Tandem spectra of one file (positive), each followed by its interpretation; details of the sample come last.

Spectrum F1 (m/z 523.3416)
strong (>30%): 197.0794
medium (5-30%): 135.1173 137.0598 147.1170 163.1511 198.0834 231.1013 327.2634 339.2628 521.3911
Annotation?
Low-mass fragments fit 147.1170 C11H15+, 137.0598 C8H9O2+. Retention 11.1 min.

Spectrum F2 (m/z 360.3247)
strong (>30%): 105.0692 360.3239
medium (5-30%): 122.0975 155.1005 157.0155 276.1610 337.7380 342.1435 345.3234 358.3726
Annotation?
Composition C24H42NO+; not identified further. This scan alone may not settle the call. Retention 11.1 min.

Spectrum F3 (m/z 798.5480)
strong (>30%): 538.5179 [C34H68NO3+]
medium (5-30%): 184.0728 [C5H15NO4P+] 326.3080 327.3112 520.4972 536.5088 539.5235 541.5225
weak (<5%): 794.5696 796.5106
What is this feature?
Probably PI-Cer 34:0;O3, C40H80NO12P, as [M+H]+. Retention 11.1 min.

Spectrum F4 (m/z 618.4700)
strong (>30%): 204.0862 [C8H14NO5+] 397.3825 [C29H49+] 398.3840
medium (5-30%): 138.0545 [C7H8NO2+] 163.1488 [C12H19+] 221.2237 222.0993 243.2061 605.4807 616.4571
Which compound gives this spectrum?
Best ion formula, uncertain: C37H64NO6+. This scan alone may not settle the call. Retention 11.1 min.

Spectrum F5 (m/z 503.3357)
strong (>30%): 145.0282 [C9H5O2+] 177.0547 [C10H9O3+]
medium (5-30%): 85.0656 [C5H9O+] 178.0597 241.9257 404.2332 420.2738 429.3697 501.3981 501.8242
Which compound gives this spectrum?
C30H47O6+; most likely C30H46O6 as [M+H]+. No structure assigned. Retention 11.1 min.

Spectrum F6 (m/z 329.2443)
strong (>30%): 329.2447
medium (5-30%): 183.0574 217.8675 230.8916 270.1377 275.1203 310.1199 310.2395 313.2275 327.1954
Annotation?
Composition C20H34NaO2+; not identified further. Another ion of the same compound would help confirm this. Retention 11.2 min.

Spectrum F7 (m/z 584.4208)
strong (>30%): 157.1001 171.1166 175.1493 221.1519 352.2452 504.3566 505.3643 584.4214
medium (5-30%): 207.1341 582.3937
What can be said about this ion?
Low-mass fragments fit 171.1166 C13H15+. Retention 11.2 min.

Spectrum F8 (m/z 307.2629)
strong (>30%): 307.2637 [C20H35O2+ precursor]
medium (5-30%): 81.0682 95.0851 [C7H11+] 109.1002 [C8H13+ loss of C12H22O2] 121.1009 [C9H13+ loss of C11H22O2] 123.1177 135.1165 [C10H15+ loss of C10H20O2] 137.1314 [C10H17+ loss of C10H18O2] 177.1630 [C13H21+ loss of C7H14O2] 261.2200
What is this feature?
A weak lead: FA 18:3 ethyl ester, C20H34O2, [M+H]+. Retention 11.2 min.

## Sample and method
Source: Mus musculus
MS platform: Bruker impact HD (Q-TOF)
Preparation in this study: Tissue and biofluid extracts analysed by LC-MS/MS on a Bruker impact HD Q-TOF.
Time: embryonic day 17.5
Project: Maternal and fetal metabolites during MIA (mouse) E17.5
Tags: Microbiome, pregnancy, fetomaternal
